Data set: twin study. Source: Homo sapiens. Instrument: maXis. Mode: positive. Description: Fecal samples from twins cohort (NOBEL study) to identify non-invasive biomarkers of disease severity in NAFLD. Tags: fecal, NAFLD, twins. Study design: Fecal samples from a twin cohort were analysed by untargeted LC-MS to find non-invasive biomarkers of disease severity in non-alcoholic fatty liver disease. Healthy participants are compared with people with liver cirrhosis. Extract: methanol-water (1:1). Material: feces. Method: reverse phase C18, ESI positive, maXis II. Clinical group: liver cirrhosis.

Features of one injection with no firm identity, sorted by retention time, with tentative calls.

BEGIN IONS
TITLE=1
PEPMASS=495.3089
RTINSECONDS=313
81.057 6
95.085 16 C7H11+
97.100 7 C7H13+
98.983 67 H4O4P+
109.103 6
120.940 4
123.120 4
155.009 100 C3H8O5P+
156.015 12
173.021 44 C3H10O6P+
175.154 4
179.177 4
199.129 4
213.178 4
219.223 5
229.044 20
231.051 4
247.045 5
305.283 6 C21H37O+
359.305 4
405.197 4
418.060 5
END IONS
C24H48O8P+; most likely C24H47O8P as [M+H]+. No structure assigned. Likely class: Glycerophospholipids. Confidence 0.94.

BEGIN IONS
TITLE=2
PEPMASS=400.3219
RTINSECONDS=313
81.069 37 C6H9+
93.069 16 C7H9+
95.086 34 C7H11+
107.083 33
109.100 32 C8H13+
121.103 35
135.118 32
149.131 26
151.144 11
163.148 23 C12H19+
177.163 13 C13H21+
187.147 15 C14H19+
189.166 15
195.135 22
203.180 14
209.153 13 C13H21O2+
213.160 22
249.185 26 C16H25O2+
323.274 94 C24H35+
341.281 35 C24H37O+
359.295 100 C24H39O2+
360.296 17
END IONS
Ion formula C26H42NO2+; adduct and structure open. This scan alone may not settle the call. Confidence 0.92.

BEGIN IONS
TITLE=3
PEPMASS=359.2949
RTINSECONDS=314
81.068 38
93.068 20
95.084 52 C7H11+
105.068 14
107.086 31 C8H11+
109.101 40 C8H13+
119.085 12 C9H11+
121.101 44 C9H13+
123.119 14
133.100 19
135.116 60 C10H15+
149.132 50 C11H17+
151.109 11
163.148 24 C12H19+
177.126 17 C12H17O+
177.162 17
195.137 25 C12H19O2+
209.151 16
249.183 16 C16H25O2+
263.199 16 C17H27O2+
341.282 13 C24H37O+
359.295 100 precursor
END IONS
[M+H-H2O]+ of C24H40O3; probably Lithocholic acid, CC(CCC(=O)O)C1CCC2C3CCC4CC(O)CCC4(C)C3CCC12C or a near isomer. Likely class: Steroids and steroid derivatives. Confidence 0.82.
Chance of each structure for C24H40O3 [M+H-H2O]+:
- Lithocholic acid, CC(CCC(=O)O)C1CCC2C3CCC4CC(O)CCC4(C)C3CCC12C: 0.30
- CC(CCC(=O)O)C1CCC2C3CCC4CCCC(O)C4(C)C3CCC12C: 0.04
- 7alpha-Hydroxy-5beta-cholan-24-oic Acid, CC(CCC(=O)O)C1CCC2C3C(O)CC4CCCCC4(C)C3CCC12C: 0.03
- other: 0.63

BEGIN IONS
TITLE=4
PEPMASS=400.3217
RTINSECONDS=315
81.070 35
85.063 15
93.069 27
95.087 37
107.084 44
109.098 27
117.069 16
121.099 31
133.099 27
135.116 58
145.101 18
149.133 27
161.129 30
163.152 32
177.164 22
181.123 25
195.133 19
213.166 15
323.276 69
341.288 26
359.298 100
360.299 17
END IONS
Ion formula C26H42NO2+; adduct and structure open. This scan alone may not settle the call.

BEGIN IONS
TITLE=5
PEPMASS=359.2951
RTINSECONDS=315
81.070 11 C6H9+
95.084 17 C7H11+
107.084 11 C8H11+
109.102 11 C8H13+
121.100 14
133.100 7
135.116 21 C10H15+
149.132 22 C11H17+
151.111 8 C10H15O+
163.147 19 C12H19+
167.108 7
177.164 14 C13H21+
195.139 16
205.161 6
205.196 6
209.154 12
249.185 15 C16H25O2+
263.202 8 C17H27O2+
323.273 13 C24H35+
341.281 13 C24H37O+
357.280 28
359.295 100 precursor
END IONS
Ion formula C24H39O2+; adduct and structure open. Likely class: Steroids and steroid derivatives. Confidence 1.00.

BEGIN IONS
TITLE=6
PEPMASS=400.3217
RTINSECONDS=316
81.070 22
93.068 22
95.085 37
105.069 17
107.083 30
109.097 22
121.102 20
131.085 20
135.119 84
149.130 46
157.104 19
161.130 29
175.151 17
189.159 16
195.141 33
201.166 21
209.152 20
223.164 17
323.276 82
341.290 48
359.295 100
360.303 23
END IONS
Ion formula C26H42NO2+; adduct and structure open. This scan alone may not settle the call. Much of the strong signal is not assigned to this ion.

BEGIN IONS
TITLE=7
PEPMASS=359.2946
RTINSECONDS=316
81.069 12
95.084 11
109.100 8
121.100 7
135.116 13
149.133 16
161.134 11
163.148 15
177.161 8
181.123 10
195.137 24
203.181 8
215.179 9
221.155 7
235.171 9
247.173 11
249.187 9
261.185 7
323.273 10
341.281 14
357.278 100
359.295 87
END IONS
Ion formula C24H39O2+; adduct and structure open.

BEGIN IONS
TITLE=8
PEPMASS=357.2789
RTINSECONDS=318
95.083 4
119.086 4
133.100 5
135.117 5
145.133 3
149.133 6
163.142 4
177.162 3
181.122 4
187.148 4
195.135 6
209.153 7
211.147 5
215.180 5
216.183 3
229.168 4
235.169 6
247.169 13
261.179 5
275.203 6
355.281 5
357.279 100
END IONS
Ion formula C24H37O2+; adduct and structure open.

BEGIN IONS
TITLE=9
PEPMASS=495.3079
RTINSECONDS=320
82.872 6
97.100 7 C7H13+
98.981 18
105.075 6
113.099 7
116.994 12
124.038 9
135.114 8
151.111 6 C10H15O+
155.009 100 C3H8O5P+
157.011 7
173.022 9
229.044 18
232.180 6
305.289 12
323.252 6
413.282 6 C23H42O4P+
460.326 6
461.320 6
474.349 7
492.377 7
493.273 8
END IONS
Tentative composition C24H48O8P+. Likely class: Glycerophospholipids. Confidence 0.84.

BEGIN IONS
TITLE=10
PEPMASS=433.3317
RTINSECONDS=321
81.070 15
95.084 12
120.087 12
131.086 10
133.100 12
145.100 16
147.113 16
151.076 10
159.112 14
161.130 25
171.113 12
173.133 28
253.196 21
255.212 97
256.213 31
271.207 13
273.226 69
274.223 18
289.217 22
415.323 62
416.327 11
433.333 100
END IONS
Small ions: 173.133 C13H17+, 151.076 C9H11O2+, 145.100 C11H13+, 81.070 C6H9+. Formula: undetermined. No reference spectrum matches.

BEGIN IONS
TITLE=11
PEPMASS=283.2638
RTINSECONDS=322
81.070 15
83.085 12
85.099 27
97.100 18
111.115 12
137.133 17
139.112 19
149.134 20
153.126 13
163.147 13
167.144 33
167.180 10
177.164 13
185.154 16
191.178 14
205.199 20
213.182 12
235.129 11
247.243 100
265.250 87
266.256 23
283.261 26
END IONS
Ion formula C18H35O2+; adduct and structure open. This scan alone may not settle the call.

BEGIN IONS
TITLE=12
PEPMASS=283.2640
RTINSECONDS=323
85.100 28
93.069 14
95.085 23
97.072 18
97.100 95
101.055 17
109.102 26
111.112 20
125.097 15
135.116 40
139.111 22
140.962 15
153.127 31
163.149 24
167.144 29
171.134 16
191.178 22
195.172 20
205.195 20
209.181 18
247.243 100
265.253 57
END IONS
Ion formula C18H35O2+; adduct and structure open.

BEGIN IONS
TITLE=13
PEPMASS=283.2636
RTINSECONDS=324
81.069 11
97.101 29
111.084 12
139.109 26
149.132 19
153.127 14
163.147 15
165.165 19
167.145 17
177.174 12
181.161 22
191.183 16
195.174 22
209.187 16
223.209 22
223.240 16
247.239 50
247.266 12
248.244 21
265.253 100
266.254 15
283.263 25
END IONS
Ion formula C18H35O2+; adduct and structure open. This scan alone may not settle the call.

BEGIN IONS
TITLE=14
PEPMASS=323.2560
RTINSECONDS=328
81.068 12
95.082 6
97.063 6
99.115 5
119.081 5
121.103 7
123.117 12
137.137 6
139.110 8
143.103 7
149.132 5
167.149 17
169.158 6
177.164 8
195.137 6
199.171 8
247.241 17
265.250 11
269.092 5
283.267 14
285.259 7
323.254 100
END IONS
Small ions: 149.132 C11H17+, 123.117 C9H15+, 119.081 C4H11N2O2+. Formula: undetermined. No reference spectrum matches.

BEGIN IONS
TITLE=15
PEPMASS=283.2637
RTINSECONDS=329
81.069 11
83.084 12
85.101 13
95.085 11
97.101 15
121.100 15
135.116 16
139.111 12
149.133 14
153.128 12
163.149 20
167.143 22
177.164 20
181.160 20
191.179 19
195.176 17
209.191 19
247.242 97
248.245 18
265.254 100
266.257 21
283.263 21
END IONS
Ion formula C18H35O2+; adduct and structure open. This scan alone may not settle the call.
